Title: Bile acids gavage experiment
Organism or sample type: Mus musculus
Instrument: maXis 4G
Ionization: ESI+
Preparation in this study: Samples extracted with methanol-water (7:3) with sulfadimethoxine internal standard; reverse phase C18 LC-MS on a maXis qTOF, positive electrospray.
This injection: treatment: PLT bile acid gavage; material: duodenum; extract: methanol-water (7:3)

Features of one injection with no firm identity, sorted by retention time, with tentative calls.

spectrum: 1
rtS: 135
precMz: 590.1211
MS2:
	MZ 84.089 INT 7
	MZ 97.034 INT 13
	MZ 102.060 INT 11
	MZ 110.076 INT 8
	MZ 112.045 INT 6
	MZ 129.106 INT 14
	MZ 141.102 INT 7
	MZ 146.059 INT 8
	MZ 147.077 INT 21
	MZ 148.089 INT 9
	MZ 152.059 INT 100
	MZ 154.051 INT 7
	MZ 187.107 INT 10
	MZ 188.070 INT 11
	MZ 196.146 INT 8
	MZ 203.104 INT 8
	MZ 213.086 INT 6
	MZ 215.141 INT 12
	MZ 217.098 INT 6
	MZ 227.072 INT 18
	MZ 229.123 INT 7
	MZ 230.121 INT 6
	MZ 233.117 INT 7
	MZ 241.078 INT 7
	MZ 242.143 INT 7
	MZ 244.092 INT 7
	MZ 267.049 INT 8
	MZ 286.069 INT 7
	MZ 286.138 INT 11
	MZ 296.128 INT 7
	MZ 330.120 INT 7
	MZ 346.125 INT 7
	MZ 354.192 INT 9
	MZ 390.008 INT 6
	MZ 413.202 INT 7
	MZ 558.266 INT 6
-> C19H25N7O13P+; most likely C19H24N7O13P as [M+H]+. No structure assigned. Class: Purine nucleotides. Confidence 0.77.
Chance of each structure for C19H24N7O13P [M+H]+: Nc1nc2c(ncn2C2OC(CO)C(OP(=O)(O)OCC3OC(n4ccc(=O)[nH]c4=O)C(O)C3O)C2O)c(=O)[nH]1: 0.21 | N=c1nc(O)c2ncn(C3OC(COP(=O)(O)OC4C(O)C(CO)OC4n4ccc(O)nc4=O)C(O)C3O)c2[nH]1: 0.17 | Nc1nc2c(ncn2C2OC(COP(=O)(O)OC3C(CO)OC(n4ccc(=O)[nH]c4=O)C3O)C(O)C2O)c(=O)[nH]1: 0.08 | Nc1nc2c(ncn2C2OC(CO)C(C(OP(=O)(O)O)C3OC(n4ccc(=O)[nH]c4=O)C(O)C3O)C2O)c(=O)[nH]1: 0.04 | Nc1nc2c(ncn2C2OC(CO)C(OP(=O)(O)OC3C(CO)OC(n4ccc(=O)[nH]c4=O)C3O)C2O)c(=O)[nH]1: 0.04 | something else: 0.46
Peak assignments: m/z 203.104 C9H11N6+ | m/z 147.077 C5H11N2O3+

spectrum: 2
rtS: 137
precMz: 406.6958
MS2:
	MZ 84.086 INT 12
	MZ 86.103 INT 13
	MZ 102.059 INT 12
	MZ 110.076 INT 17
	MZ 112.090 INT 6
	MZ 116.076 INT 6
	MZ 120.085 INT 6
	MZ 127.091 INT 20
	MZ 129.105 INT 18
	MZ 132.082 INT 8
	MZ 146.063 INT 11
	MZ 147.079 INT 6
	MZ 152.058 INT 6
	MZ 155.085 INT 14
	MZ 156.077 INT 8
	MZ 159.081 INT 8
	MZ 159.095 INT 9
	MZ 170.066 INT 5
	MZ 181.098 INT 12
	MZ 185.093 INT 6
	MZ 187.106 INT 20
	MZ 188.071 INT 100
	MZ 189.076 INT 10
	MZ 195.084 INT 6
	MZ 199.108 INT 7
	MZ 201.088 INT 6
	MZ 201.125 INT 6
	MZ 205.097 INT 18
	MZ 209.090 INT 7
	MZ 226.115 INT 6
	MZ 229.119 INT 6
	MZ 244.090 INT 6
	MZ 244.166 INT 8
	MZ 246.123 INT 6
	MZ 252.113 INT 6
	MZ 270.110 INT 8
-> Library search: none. No confident formula. Fragments with one fitting formula: 156.077 C6H10N3O2+, 155.085 C12H11+.

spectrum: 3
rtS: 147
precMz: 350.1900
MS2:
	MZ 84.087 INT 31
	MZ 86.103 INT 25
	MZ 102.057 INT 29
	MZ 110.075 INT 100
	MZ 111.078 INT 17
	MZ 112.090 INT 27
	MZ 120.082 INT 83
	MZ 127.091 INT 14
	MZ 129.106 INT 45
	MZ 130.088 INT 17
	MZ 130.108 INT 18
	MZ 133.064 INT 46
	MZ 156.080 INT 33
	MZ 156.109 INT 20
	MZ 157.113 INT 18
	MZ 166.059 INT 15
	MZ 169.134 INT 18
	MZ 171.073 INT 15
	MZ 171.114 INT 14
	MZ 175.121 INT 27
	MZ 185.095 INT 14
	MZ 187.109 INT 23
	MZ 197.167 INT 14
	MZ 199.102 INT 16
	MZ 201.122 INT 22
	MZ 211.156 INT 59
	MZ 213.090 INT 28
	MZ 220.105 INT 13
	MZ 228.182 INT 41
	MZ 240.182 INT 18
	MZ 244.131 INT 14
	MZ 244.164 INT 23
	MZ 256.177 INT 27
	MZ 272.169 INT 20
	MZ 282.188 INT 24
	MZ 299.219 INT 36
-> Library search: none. No confident formula. Fragments with one fitting formula: 169.134 C9H17N2O+, 156.080 C11H10N+.

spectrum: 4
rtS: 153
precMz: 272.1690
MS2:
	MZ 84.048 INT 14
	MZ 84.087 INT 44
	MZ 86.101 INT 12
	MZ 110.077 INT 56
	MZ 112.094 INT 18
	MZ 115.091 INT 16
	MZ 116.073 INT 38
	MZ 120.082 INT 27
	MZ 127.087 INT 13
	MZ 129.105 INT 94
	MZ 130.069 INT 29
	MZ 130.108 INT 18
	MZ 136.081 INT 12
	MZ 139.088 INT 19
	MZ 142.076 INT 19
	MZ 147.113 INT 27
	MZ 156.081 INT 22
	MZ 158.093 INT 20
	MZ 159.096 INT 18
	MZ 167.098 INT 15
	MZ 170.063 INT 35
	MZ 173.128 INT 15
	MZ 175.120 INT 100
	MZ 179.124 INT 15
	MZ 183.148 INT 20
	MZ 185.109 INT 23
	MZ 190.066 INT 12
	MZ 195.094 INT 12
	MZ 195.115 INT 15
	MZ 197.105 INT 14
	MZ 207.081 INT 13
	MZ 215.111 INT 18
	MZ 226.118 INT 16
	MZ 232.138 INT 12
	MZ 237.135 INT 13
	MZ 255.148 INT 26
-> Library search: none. No confident formula. Precursor loses H2O + NH3 to 237.135. Fragments with one fitting formula: 147.113 C6H15N2O2+.

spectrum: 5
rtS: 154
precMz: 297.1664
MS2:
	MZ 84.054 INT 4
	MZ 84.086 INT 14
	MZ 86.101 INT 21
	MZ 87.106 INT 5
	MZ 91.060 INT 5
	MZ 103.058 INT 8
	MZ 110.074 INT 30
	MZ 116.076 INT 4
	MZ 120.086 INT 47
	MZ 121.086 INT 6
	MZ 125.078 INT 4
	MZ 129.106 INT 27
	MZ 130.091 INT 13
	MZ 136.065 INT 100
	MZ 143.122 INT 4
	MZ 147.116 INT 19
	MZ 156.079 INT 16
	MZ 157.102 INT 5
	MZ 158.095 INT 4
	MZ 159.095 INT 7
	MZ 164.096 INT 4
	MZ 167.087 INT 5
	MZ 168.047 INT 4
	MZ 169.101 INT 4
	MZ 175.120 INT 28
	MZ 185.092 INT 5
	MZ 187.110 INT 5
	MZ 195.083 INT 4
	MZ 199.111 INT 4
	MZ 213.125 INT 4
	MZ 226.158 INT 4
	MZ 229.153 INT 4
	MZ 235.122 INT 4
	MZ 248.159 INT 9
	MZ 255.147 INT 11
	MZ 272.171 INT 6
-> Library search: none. No confident formula. Fragments with one fitting formula: 147.116 C11H15+, 121.086 C5H13O3+.

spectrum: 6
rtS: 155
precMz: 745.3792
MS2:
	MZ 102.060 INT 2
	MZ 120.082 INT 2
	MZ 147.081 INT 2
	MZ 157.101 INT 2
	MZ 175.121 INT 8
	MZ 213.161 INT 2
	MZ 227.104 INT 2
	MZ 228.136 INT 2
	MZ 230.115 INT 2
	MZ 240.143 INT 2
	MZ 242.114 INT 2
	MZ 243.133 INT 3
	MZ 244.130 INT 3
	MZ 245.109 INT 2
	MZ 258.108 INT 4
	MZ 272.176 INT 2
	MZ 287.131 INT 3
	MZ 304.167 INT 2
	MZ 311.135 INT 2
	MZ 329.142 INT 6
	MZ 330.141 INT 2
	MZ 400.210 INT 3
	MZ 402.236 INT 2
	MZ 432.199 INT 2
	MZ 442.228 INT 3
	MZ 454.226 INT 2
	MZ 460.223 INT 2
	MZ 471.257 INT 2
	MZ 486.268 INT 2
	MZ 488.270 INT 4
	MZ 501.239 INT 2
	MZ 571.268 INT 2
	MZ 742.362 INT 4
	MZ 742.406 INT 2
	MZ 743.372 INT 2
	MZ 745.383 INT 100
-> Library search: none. No confident formula. Fragments with one fitting formula: 157.101 C12H13+, 120.082 C8H10N+. Possible markers: 120.082 (phenylalanine immonium).

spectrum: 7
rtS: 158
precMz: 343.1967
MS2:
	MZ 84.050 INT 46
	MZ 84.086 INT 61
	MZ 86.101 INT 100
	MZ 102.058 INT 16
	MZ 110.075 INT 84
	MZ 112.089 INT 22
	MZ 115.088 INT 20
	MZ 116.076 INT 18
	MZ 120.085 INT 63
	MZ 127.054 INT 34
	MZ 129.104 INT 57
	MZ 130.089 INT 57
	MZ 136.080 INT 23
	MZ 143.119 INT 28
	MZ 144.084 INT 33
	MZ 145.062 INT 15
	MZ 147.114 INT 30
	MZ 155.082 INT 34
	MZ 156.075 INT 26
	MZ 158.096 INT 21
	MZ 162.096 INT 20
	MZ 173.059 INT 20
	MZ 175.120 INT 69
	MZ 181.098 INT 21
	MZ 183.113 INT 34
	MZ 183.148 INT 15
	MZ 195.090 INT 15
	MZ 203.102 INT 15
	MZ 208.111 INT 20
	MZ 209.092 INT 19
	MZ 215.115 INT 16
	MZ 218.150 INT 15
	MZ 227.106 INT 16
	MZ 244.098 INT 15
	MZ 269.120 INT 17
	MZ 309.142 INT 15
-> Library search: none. No confident formula. Fragments with one fitting formula: 158.096 C11H12N+, 127.054 C10H7+.

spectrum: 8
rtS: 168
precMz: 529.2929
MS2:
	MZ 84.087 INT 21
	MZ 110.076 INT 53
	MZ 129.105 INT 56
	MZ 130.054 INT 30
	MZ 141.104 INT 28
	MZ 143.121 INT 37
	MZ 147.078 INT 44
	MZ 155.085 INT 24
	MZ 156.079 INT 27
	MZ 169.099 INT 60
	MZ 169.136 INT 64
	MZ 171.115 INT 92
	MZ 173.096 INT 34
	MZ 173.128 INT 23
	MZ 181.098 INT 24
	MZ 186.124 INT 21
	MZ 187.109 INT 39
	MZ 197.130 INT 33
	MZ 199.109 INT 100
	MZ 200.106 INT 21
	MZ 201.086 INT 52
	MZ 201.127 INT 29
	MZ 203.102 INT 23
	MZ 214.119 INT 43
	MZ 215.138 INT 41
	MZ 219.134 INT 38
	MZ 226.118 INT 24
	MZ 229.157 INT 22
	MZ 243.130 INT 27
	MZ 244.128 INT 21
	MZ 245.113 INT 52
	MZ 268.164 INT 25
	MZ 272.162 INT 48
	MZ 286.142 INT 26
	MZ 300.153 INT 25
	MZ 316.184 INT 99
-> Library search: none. No confident formula. Fragments with one fitting formula: 155.085 C12H11+.

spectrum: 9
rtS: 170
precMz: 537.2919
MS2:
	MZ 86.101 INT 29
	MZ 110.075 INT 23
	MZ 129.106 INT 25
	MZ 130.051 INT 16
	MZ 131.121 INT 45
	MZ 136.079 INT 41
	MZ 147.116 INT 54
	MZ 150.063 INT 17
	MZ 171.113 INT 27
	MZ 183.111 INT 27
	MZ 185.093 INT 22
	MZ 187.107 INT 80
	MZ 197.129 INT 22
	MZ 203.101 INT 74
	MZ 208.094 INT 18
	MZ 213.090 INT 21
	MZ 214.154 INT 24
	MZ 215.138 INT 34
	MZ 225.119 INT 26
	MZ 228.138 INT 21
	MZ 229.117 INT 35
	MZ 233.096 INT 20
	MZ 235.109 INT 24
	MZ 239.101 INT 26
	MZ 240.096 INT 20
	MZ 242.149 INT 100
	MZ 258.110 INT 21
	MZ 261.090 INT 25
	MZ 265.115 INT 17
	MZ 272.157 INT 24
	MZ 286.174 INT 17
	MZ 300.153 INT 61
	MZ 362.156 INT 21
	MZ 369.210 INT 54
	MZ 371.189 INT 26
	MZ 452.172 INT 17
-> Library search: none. No confident formula. Fragments with one fitting formula: 147.116 C11H15+, 130.051 C5H8NO3+.

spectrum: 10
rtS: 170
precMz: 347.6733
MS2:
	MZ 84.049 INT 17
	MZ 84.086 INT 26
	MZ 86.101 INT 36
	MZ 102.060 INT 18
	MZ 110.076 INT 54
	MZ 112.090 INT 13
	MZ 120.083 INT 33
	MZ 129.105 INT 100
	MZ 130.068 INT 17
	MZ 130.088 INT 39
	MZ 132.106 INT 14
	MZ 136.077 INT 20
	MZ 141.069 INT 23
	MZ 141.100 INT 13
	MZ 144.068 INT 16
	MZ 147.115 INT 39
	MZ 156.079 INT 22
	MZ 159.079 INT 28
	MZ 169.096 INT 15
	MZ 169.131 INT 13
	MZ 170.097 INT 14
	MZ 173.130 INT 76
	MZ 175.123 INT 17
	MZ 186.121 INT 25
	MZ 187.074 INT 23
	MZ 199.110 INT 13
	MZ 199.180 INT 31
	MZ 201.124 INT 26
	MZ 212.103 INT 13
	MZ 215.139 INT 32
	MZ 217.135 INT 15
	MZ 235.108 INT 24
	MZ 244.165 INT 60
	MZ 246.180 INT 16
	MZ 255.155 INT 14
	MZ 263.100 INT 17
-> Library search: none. No confident formula. Fragments with one fitting formula: 141.069 C11H9+, 136.077 C8H10NO+. Possible markers: 136.077 (tyrosine immonium).

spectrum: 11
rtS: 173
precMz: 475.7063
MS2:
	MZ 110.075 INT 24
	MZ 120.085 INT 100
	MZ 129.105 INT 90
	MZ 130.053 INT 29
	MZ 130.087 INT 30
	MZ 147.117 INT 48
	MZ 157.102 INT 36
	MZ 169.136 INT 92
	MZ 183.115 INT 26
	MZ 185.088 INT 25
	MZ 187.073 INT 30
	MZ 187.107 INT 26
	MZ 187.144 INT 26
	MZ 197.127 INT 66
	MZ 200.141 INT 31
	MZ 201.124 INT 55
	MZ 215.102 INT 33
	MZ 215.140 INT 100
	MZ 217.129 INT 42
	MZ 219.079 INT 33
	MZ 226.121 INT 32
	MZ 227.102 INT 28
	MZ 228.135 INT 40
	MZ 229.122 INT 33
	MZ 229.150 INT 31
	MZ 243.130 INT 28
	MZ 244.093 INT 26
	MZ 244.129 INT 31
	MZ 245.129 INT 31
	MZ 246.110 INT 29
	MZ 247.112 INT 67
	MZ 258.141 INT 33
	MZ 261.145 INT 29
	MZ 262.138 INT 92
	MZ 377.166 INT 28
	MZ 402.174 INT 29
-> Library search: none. No confident formula. Fragments with one fitting formula: 157.102 C12H13+, 147.117 C11H15+, 130.087 C6H12NO2+.

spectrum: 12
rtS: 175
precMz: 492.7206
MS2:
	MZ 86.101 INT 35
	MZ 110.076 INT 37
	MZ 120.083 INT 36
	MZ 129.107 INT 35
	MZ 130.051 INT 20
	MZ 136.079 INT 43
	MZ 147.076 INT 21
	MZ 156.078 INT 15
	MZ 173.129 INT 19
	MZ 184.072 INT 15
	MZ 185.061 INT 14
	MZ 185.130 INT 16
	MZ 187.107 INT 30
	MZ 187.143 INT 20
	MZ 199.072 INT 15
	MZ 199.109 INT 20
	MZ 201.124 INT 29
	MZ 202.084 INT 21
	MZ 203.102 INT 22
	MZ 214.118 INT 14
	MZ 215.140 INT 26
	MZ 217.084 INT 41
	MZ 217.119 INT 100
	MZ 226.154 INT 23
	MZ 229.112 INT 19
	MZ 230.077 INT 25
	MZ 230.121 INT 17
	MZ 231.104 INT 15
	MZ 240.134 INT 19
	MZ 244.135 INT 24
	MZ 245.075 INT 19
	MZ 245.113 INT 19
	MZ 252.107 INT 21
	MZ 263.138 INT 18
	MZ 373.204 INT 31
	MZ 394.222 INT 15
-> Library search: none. No confident formula. Fragments with one fitting formula: 147.076 C5H11N2O3+.

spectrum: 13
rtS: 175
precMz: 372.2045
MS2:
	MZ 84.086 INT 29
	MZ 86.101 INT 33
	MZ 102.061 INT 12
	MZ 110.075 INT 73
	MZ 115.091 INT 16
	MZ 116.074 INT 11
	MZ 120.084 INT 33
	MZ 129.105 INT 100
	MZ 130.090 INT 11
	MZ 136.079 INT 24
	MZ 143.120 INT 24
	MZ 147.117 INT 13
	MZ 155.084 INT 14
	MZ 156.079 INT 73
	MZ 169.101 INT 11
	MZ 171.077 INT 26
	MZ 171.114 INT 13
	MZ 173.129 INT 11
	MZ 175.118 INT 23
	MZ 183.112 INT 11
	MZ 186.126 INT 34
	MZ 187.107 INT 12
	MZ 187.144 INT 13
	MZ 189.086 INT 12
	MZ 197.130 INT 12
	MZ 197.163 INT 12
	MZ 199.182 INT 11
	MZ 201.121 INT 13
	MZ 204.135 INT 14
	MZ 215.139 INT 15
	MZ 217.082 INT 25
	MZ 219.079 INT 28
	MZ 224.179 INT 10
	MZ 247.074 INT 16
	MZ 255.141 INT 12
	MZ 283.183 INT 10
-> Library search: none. No confident formula. Fragments with one fitting formula: 169.101 C13H13+, 147.117 C11H15+.

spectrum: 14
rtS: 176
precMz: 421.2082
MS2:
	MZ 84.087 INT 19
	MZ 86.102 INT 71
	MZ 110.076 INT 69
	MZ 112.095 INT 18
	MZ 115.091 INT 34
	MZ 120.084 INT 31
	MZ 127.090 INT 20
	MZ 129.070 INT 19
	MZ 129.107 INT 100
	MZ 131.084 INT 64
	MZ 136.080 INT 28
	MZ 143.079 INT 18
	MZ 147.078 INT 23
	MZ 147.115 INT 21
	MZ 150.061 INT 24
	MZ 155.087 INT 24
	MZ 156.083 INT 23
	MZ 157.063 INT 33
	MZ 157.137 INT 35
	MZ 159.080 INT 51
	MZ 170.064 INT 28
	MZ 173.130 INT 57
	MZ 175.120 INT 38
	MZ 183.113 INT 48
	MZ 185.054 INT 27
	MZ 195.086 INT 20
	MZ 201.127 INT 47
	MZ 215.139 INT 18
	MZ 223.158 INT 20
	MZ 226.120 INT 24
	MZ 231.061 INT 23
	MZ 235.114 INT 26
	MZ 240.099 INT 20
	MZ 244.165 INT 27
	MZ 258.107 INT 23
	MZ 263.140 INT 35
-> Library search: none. No confident formula. Fragments with one fitting formula: 129.070 C10H9+.

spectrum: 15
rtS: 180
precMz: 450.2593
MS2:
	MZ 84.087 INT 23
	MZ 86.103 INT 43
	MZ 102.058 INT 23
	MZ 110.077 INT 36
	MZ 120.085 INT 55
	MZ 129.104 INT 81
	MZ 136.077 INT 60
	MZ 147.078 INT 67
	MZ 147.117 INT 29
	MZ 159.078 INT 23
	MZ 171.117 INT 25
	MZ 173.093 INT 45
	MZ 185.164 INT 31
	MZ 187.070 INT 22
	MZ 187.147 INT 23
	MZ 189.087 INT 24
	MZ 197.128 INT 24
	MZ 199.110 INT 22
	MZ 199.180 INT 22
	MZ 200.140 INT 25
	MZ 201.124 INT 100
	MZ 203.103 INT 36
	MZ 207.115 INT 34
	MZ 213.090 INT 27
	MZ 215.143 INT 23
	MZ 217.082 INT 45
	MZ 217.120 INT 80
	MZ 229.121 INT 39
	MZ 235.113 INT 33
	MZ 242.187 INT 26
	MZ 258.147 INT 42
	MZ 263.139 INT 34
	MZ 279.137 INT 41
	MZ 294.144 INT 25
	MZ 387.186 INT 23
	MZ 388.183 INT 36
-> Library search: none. No confident formula. Fragments with one fitting formula: 171.117 C13H15+, 147.117 C11H15+, 136.077 C8H10NO+. Possible markers: 136.077 (tyrosine immonium).

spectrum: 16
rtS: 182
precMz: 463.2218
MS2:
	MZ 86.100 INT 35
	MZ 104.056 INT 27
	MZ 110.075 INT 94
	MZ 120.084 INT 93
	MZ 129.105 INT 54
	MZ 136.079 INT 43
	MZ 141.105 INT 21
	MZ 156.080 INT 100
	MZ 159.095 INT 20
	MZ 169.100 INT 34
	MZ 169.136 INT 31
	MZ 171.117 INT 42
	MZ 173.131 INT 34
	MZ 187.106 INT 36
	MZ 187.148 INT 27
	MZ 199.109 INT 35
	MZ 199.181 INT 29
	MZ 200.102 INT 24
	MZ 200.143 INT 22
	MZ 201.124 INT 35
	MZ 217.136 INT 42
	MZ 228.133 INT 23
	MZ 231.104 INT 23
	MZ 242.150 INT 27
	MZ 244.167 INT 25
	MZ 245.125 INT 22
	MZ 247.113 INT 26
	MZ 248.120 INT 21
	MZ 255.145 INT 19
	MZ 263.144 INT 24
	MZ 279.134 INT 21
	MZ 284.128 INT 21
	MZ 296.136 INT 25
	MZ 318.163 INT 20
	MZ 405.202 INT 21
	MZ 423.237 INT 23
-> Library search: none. No confident formula. Fragments with one fitting formula: 171.117 C13H15+, 169.100 C13H13+, 156.080 C11H10N+.
